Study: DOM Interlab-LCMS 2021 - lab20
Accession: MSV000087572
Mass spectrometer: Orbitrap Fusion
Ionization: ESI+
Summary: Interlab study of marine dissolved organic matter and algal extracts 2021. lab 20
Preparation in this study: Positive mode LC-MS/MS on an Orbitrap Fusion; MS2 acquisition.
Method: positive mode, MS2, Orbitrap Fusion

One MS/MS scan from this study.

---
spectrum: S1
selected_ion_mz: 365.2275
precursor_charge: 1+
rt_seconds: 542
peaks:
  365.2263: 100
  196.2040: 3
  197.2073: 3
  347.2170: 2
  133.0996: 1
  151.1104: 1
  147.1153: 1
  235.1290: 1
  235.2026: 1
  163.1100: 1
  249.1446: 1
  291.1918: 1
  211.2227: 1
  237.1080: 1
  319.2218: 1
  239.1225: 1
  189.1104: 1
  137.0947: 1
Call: Precursor loses H2O to 347.2170, CH2O2 to 319.2218. Low-mass fragments fit 163.1100 C11H15O+, 151.1104 C10H15O+, 147.1153 C11H15+, 137.0947 C9H13O+, 133.0996 C10H13+. No confident formula. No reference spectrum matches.
